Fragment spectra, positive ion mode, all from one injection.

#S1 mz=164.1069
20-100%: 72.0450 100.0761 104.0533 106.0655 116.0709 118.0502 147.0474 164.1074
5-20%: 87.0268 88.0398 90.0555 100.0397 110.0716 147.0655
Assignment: Best ion formula, uncertain: C10H14NO+. This spectrum alone may not be enough to confirm it. Observed at 135 s.

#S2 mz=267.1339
20-100%: 70.0658 [C4H8N+] 110.0716 120.0810 [C8H10N+] 121.0843 136.0620 136.0758 [C8H10NO+] 137.0662 165.0546 [C9H9O3+] 182.0813 [C9H12NO3+ (C4H7NO lost)] 223.1078 [C11H15N2O3+ (C2H4O lost)]
5-20%: 122.0879 123.0443 [C7H7O2+] 156.0768 251.1029 [C12H15N2O4+ (CH4 lost)]
Assignment: Best ion formula, uncertain: C13H19N2O4+. Observed at 167 s.

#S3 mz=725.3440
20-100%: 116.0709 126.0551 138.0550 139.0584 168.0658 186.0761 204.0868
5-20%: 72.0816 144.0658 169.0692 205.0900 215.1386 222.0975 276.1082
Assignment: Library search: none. Formula: undetermined. Small ions: 168.0658 C8H10NO3+, 144.0658 C6H10NO3+, 138.0550 C7H8NO2+, 126.0551 C6H8NO2+, 116.0709 C5H10NO2+. Observed at 183 s.

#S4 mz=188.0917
20-100%: 71.0498 [C4H7O+] 128.0706 [C6H10NO2+ (C2H4O2 lost)]
5-20%: 72.0450 [C3H6NO+] 90.0554 [C3H8NO2+ (C5H6O2 lost)] 100.0760 [C5H10NO+ (C3H4O3 lost)] 170.0810 [C8H12NO3+ (H2O lost)] 188.0916 [C8H14NO4+ precursor]
0-5%: 82.0657 96.0812 110.0603 124.0758 142.0499 142.0862 160.0967 [C7H14NO3+ (CO lost)]
Assignment: Ion C8H14NO4+, likely [M+H]+ of C8H13NO4; structure open. Observed at 139 s.

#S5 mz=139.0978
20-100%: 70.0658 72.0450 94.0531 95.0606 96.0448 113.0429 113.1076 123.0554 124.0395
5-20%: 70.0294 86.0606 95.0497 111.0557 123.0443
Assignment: Ion formula C6H11N4+; adduct and structure open. Possibly formed in the source. Much of the strong signal is not assigned to this ion. Observed at 135 s.

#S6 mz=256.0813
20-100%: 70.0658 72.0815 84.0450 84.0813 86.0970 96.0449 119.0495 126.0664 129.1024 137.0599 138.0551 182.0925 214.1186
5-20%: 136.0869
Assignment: Best ion formula, uncertain: C11H14NO6+. This spectrum alone may not be enough to confirm it. Observed at 152 s.

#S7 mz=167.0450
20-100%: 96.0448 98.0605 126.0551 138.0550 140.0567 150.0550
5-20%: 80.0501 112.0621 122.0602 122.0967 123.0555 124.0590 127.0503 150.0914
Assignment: Best ion formula, uncertain: C7H7N2O3+. Much of the strong signal is not assigned to this ion. Observed at 140 s.

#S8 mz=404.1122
20-100%: 98.0604 [C5H8NO+] 143.0815 [C6H11N2O2+] 144.0654 [C6H10NO3+]
5-20%: 70.0658 [C4H8N+] 97.0764 [C5H9N2+] 128.0706 [C6H10NO2+] 156.0113 [C6H6NO2S+] 171.0585 [C7H11N2OS+] 197.0378 [C8H9N2O2S+] 215.0483 [C8H11N2O3S+] 264.0798 [C12H14N3O2S+]
0-5%: 82.0657 137.0708 [C7H9N2O+] 138.0787
Assignment: [M+H]+ of C15H21N3O8S; a weak lead is COC1(NC(=O)CCCC(N)C(=O)O)C(=O)N2C(C(=O)O)=C(CO)CSC21 or something close to it. Observed at 177 s.
Chance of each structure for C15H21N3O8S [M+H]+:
- COC1(NC(=O)CCCC(N)C(=O)O)C(=O)N2C(C(=O)O)=C(CO)CSC21: 0.32
- something else: 0.68

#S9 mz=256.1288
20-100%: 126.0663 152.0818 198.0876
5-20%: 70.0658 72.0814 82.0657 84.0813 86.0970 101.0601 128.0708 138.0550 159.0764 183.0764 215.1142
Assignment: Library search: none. Ranked ion formulas (unconfirmed): C11H18N3O4+ 0.68. If right, neutral C11H17N3O4, [M+H]+. Assuming C11H18N3O4+: main product ions: 198.0876 C8H12N3O3+, 183.0764 C8H11N2O3+, 159.0764 C6H11N2O3+, 152.0818 C7H10N3O+, 138.0550 C7H8NO2+, 126.0663 C5H8N3O+, 101.0601 C5H9O2+, 86.0970 C5H12N+, 84.0813 C5H10N+, 82.0657 C5H8N+, 72.0814 C4H10N+, 70.0658 C4H8N+. Observed at 121 s.

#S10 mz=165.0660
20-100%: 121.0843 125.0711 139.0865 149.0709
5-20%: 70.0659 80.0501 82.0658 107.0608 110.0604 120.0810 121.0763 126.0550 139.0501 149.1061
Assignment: Best ion formula, uncertain: C8H9N2O2+. Observed at 175 s.

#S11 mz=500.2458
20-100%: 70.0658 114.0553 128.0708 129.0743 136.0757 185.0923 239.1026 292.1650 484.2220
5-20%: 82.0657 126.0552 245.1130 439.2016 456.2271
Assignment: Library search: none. Formula: undetermined. Small ions: 136.0757 C8H10NO+, 128.0708 C6H10NO2+, 126.0552 C6H8NO2+, 114.0553 C5H8NO2+, 82.0657 C5H8N+. Observed at 131 s.

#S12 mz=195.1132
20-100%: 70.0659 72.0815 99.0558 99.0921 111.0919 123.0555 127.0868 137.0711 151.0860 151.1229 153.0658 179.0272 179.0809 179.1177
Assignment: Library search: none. Formula: undetermined. Losses from the precursor: C3H6 to 153.0658, CO2 to 151.1229. Small ions: 153.0658 C7H9N2O2+, 151.1229 C9H15N2+, 137.0711 C7H9N2O+, 127.0868 C6H11N2O+, 123.0555 C6H7N2O+, 111.0919 C6H11N2+, 99.0921 C5H11N2+, 99.0558 C4H7N2O+. Observed at 182 s.

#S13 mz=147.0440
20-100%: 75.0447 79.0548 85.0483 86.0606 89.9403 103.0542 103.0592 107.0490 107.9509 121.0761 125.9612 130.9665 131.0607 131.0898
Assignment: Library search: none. Formula: undetermined. Losses from the precursor: CO2 to 103.0542. Small ions: 107.0490 C7H7O+, 103.0542 C8H7+, 86.0606 C4H8NO+, 79.0548 C6H7+. Observed at 134 s.

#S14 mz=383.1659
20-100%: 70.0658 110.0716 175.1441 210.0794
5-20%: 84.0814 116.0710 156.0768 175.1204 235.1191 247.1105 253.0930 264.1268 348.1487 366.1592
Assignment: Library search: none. Formula: undetermined. Small ions: 156.0768 C6H10N3O2+, 116.0710 C5H10NO2+, 110.0716 C5H8N3+, 84.0814 C5H10N+. Observed at 132 s.

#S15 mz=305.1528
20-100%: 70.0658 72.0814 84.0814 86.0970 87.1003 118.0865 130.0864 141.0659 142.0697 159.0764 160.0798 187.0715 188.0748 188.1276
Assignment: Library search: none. Ranked ion formulas (unconfirmed): C13H25N2O4S+ 0.31. Small ions: 159.0764 C6H11N2O3+, 141.0659 C6H9N2O2+, 130.0864 C6H12NO2+, 118.0865 C5H12NO2+, 86.0970 C5H12N+, 84.0814 C5H10N+. Observed at 144 s.

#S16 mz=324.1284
20-100%: 85.0290 [C4H5O2+] 96.0448 [C5H6NO+] 97.0288 [C5H5O2+] 114.0552 [C5H8NO2+] 126.0551 [C6H8NO2+] 127.0391 [C6H7O3+] 132.0656 [C5H10NO3+] 136.0618 142.0499 [C6H8NO3+] 150.0774 156.0655 [C7H10NO3+] 157.0495 [C7H9O4+] 202.0710 [C8H12NO5+] 306.1341
Assignment: Best ion formula, uncertain: C12H22NO9+. Observed at 174 s.

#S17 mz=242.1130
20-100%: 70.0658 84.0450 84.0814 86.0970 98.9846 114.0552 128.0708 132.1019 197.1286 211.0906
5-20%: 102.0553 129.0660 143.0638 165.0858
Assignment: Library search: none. Formula: undetermined. Small ions: 132.1019 C6H14NO2+, 129.0660 C5H9N2O2+, 128.0708 C6H10NO2+, 114.0552 C5H8NO2+, 102.0553 C4H8NO2+, 86.0970 C5H12N+, 84.0814 C5H10N+, 84.0450 C4H6NO+. Observed at 177 s.

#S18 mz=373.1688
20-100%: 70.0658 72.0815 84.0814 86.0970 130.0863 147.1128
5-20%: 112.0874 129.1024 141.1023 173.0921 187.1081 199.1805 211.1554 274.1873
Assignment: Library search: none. Formula: undetermined. Small ions: 173.0921 C7H13N2O3+, 147.1128 C6H15N2O2+, 141.1023 C7H13N2O+, 130.0863 C6H12NO2+, 129.1024 C6H13N2O+, 112.0874 C5H10N3+, 86.0970 C5H12N+, 84.0814 C5H10N+. Observed at 136 s.

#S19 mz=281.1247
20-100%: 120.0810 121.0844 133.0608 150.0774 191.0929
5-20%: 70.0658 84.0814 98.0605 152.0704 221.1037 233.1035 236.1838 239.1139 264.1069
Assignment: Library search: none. Formula: undetermined. Losses from the precursor: C2H2O to 239.1139, C2H4O2 to 221.1037. Small ions: 152.0704 C8H10NO2+, 150.0774 C6H8N5+, 120.0810 C8H10N+, 98.0605 C5H8NO+, 84.0814 C5H10N+. Observed at 141 s.

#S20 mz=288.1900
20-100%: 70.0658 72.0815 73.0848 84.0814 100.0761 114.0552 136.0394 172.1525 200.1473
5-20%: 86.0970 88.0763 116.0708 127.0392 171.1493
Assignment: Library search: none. Formula: undetermined. Small ions: 171.1493 C9H19N2O+, 88.0763 C4H10NO+, 86.0970 C5H12N+, 84.0814 C5H10N+. Observed at 174 s.

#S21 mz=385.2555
20-100%: 70.0658 [C4H8N+] 71.0691 143.0814 [C6H11N2O2+] 175.1190 [C6H15N4O2+] 176.1231
5-20%: 86.0968 [C5H12N+] 97.0764 [C5H9N2+] 115.0873 [C5H11N2O+] 116.0710 [C5H10NO2+] 158.0929 [C6H12N3O2+] 197.0383 256.1475 264.0803 350.2376
Assignment: [M+H]+ of C17H32N6O4; probably Ile-Pro-Arg, CCC(C)C(N)C(=O)N1CCCC1C(=O)NC(CCCN=C(N)N)C(=O)O or a near isomer. Class: Polypeptides. Observed at 192 s.

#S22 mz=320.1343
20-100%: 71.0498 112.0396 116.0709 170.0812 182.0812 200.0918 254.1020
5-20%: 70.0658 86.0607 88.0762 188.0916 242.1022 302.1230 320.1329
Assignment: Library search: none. Formula: undetermined. Losses from the precursor: C5H8O4 to 188.0916. Small ions: 170.0812 C8H12NO3+, 116.0709 C5H10NO2+, 112.0396 C5H6NO2+, 88.0762 C4H10NO+. Observed at 155 s.

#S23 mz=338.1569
20-100%: 150.0774 [C6H8N5+]
5-20%: 86.0605 [C4H8NO+] 128.0707 [C6H10NO2+] 192.0878 [C8H10N5O+] 338.1567 [C13H20N7O4+ precursor]
0-5%: 82.0657 84.0450 97.0288 98.0604 100.0760 110.0603 189.0869
Assignment: Ion C13H20N7O4+, likely [M+H]+ of C13H19N7O4; structure open. Observed at 187 s.

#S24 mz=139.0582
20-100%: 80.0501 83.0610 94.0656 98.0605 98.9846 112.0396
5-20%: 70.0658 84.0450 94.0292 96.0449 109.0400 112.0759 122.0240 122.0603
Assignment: Ion formula C7H8NO2+; adduct and structure open. What was isolated is the M+1 isotope of that ion. Observed at 170 s.

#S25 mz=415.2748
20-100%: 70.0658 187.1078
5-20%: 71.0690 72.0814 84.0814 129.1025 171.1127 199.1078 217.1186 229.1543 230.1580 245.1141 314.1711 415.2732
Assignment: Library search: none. Formula: undetermined. Small ions: 171.1127 C8H15N2O2+, 129.1025 C6H13N2O+, 84.0814 C5H10N+. Observed at 174 s.

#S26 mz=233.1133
20-100%: 70.0658 [C4H8N+] 72.0814 [C4H10N+] 74.0607 [C3H8NO+] 110.0716 130.0499 [C5H8NO3+] 136.0757 [C8H10NO+ (CH7NO4 lost)] 152.0705 [C8H10NO2+ (CH7NO3 lost)] 162.1025 172.9523 175.1195 190.9629
5-20%: 84.0449 [C4H6NO+] 86.0969 [C5H12N+] 154.9418
Assignment: Ion formula C9H17N2O5+; adduct and structure open. This scan alone may not settle the call. Observed at 172 s.

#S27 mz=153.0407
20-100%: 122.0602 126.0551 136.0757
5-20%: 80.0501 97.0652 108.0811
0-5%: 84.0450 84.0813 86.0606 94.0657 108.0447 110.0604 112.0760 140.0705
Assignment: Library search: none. Formula: undetermined. Small ions: 80.0501 C5H6N+. Observed at 126 s.

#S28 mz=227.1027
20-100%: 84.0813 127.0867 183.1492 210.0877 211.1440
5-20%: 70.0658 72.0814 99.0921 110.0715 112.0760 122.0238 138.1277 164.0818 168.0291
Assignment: Ion formula C10H15N2O4+; adduct and structure open. This scan alone may not settle the call. Observed at 131 s.

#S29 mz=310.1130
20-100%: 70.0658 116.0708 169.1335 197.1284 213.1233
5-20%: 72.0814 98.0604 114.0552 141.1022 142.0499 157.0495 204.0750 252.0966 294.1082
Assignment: Ion formula C11H20NO9+; adduct and structure open. Another ion of the same compound would help confirm this. Much of the strong signal is not assigned to this ion. Observed at 179 s.

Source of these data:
Source: Streptomyces clavuligerus
Sample metadata: strain: ATCC 27064
Data set: Streptomyces clavuligerus Lab
